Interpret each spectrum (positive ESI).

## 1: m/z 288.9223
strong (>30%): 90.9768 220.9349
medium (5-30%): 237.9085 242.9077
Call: Likely inorganic or metal-containing ion. Estimated probability 0.80. tR 13.2 min.

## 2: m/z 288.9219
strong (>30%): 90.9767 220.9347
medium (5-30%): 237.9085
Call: Likely inorganic or metal-containing ion. Estimated probability 0.80. tR 13.4 min.

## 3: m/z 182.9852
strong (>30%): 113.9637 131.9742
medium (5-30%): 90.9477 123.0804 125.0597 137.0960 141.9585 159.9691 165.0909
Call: Likely iron adduct ion: FeC5H7N2O2+. Estimated probability 0.93. tR 13.4 min.

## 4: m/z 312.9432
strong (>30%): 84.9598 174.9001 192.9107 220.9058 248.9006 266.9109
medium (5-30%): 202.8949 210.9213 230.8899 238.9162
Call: Likely inorganic or metal-containing ion. Estimated probability 0.80. tR 13.3 min.

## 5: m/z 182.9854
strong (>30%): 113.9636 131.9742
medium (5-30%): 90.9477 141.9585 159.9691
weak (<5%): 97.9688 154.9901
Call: Likely inorganic or metal-containing ion. Estimated probability 0.80. tR 13.1 min.

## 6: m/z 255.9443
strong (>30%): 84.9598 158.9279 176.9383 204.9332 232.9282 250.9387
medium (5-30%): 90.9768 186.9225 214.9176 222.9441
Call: Likely inorganic or metal-containing ion. Estimated probability 0.80. tR 13.5 min.

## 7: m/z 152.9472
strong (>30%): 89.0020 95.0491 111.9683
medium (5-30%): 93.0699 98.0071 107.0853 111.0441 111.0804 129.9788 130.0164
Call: Not annotated. tR 13.3 min.

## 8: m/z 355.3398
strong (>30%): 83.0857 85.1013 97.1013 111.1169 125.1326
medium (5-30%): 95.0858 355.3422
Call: Ion C23H47S+, likely [M+H]+ of C23H46S; structure open. Estimated probability 0.71. tR 13.0 min.
Peak formulas, by exact mass: m/z 355.3422 C23H47S+ precursor; m/z 125.1326 C9H17+; m/z 111.1169 C8H15+; m/z 97.1013 C7H13+; m/z 95.0858 C7H11+; m/z 85.1013 C6H13+; m/z 83.0857 C6H11+

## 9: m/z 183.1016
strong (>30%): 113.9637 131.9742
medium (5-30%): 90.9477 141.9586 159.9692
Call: Likely inorganic or metal-containing ion. Estimated probability 0.80. tR 13.3 min.

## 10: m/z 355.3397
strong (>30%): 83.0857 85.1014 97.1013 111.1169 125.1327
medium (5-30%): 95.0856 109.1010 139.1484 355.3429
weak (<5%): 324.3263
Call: Ion C23H47S+, likely [M+H]+ of C23H46S; structure open. Estimated probability 0.71. tR 12.9 min.
Peak formulas, by exact mass: m/z 355.3429 C23H47S+ precursor; m/z 139.1484 C10H19+; m/z 125.1327 C9H17+; m/z 111.1169 C8H15+; m/z 109.1010 C8H13+; m/z 97.1013 C7H13+; m/z 95.0856 C7H11+; m/z 85.1014 C6H13+; m/z 83.0857 C6H11+

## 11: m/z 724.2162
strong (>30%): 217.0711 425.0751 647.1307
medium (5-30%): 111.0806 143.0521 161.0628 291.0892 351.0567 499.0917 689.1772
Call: Neutral losses: H2O + NH3 to 689.1772. Low-mass fragments fit 111.0806 C7H11O+. tR 12.9 min.

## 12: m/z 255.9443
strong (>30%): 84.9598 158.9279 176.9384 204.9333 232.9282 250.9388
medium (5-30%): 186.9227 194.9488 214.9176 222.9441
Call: Likely inorganic or metal-containing ion. Estimated probability 0.80. tR 13.3 min.

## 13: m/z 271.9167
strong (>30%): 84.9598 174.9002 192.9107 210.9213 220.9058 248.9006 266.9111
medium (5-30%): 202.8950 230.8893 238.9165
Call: Likely inorganic or metal-containing ion. Estimated probability 0.80. tR 13.3 min.

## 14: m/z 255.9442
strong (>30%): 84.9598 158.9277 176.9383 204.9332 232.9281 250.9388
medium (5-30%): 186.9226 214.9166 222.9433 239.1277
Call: Likely inorganic or metal-containing ion. Estimated probability 0.80. tR 13.4 min.

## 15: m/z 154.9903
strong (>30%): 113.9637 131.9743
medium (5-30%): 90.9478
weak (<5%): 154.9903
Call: Likely iron adduct ion: FeC4H7N2O+. Estimated probability 0.92. tR 13.2 min.

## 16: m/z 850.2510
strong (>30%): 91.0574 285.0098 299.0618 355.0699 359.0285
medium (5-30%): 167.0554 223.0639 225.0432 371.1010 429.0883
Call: Likely siloxane background ion. Estimated probability 0.95. tR 12.9 min.

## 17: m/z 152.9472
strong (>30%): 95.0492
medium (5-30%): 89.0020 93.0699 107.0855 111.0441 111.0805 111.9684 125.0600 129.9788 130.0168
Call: Unknown. tR 13.4 min.

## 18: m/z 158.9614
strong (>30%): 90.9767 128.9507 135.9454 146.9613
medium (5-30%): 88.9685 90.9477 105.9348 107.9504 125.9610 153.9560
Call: Likely inorganic or metal-containing ion. Estimated probability 0.80. tR 13.4 min.

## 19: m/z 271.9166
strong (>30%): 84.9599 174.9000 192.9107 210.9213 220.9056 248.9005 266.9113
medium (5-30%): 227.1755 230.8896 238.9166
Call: Likely inorganic or metal-containing ion. Estimated probability 0.80. tR 13.4 min.

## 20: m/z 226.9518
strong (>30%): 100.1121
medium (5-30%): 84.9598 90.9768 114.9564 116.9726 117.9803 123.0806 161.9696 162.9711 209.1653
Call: Likely inorganic or metal-containing ion. Estimated probability 0.80. tR 13.1 min.

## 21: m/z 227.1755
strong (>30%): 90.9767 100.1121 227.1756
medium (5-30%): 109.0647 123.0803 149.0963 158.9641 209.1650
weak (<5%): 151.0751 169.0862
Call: Composition C12H23N2O2+; not identified further. A better scan would help confirm this. Estimated probability 0.98. tR 13.4 min.
Peak formulas, by exact mass: m/z 227.1756 C12H23N2O2+ precursor; m/z 209.1650 C12H21N2O+ (H2O lost); m/z 109.0647 C7H9O+; m/z 100.1121 C6H14N+

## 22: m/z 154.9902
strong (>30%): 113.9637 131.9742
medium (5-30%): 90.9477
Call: Likely iron adduct ion: FeC4H7N2O+. Estimated probability 0.92. tR 13.3 min.

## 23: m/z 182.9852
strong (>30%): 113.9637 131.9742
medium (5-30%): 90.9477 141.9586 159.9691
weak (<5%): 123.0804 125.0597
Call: Likely inorganic or metal-containing ion. Estimated probability 0.80. tR 13.3 min.

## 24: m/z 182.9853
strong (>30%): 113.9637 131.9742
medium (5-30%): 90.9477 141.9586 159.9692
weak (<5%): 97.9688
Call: Likely inorganic or metal-containing ion. Estimated probability 0.80. tR 13.2 min.

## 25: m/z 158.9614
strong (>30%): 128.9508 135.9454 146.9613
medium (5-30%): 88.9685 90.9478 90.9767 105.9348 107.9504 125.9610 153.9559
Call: Likely inorganic or metal-containing ion. Estimated probability 0.80. tR 13.5 min.

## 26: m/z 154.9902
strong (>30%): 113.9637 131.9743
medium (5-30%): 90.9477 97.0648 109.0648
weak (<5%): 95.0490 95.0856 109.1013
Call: Likely iron adduct ion: FeC4H7N2O+. Estimated probability 0.92. tR 13.4 min.

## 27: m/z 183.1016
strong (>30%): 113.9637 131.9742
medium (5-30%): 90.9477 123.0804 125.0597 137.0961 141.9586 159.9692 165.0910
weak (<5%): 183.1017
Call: Likely inorganic or metal-containing ion. Estimated probability 0.80. tR 13.5 min.

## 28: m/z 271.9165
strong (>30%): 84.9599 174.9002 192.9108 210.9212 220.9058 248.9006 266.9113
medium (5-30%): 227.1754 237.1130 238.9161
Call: Likely inorganic or metal-containing ion. Estimated probability 0.80. tR 13.4 min.

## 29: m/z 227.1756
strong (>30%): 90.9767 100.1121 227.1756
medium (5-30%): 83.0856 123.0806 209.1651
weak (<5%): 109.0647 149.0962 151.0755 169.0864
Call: [M+H]+ of C12H22N2O2; best candidate, uncertain: 1,8-diazacyclotetradecane-2,7-dione, O=C1CCCCC(=O)NCCCCCCN1. Estimated probability 0.61. tR 13.2 min.
Peak formulas, by exact mass: m/z 227.1756 C12H23N2O2+ precursor; m/z 209.1651 C12H21N2O+ (H2O lost); m/z 109.0647 C7H9O+; m/z 100.1121 C6H14N+; m/z 83.0856 C6H11+
Structure candidates for C12H22N2O2 [M+H]+, most likely first: 1,8-diazacyclotetradecane-2,7-dione, O=C1CCCCC(=O)NCCCCCCN1, p=61%; none of these, p=39%

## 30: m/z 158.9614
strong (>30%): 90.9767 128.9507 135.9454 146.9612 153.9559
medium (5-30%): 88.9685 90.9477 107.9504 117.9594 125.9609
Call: Likely inorganic or metal-containing ion. Estimated probability 0.80. tR 13.3 min.

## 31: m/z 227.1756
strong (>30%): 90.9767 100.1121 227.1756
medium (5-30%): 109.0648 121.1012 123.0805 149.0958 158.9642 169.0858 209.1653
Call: [M+H]+ of C12H22N2O2; best candidate, uncertain: 1,8-diazacyclotetradecane-2,7-dione, O=C1CCCCC(=O)NCCCCCCN1. A better scan would help confirm this. Estimated probability 0.59. tR 13.3 min.
Peak formulas, by exact mass: m/z 227.1756 C12H23N2O2+ precursor; m/z 209.1653 C12H21N2O+ (H2O lost); m/z 109.0648 C7H9O+; m/z 100.1121 C6H14N+
Structure candidates for C12H22N2O2 [M+H]+, most likely first: 1,8-diazacyclotetradecane-2,7-dione, O=C1CCCCC(=O)NCCCCCCN1, p=59%; none of these, p=41%

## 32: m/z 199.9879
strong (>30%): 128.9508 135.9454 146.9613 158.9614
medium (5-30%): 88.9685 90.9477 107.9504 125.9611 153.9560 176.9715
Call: Likely inorganic or metal-containing ion. Estimated probability 0.80. tR 13.5 min.

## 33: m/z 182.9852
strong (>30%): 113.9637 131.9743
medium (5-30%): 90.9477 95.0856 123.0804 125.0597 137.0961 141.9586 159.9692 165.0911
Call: Likely iron adduct ion: FeC5H7N2O2+. Estimated probability 0.93. tR 13.5 min.

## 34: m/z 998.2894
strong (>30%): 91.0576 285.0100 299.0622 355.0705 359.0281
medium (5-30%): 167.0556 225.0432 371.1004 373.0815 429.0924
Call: Likely siloxane background ion. Estimated probability 0.95. tR 12.9 min.

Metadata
Source given for the study: environmental samples
Mass spectrometer: Q Exactive
Preparation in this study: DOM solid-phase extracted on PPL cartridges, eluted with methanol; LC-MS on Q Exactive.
Sample: setting: water depth 2 m; material: seawater dissolved organic matter (PPL extract); extract: PPL solid-phase extraction, methanol
Title: DOM - Patagonia Fjord
Keywords: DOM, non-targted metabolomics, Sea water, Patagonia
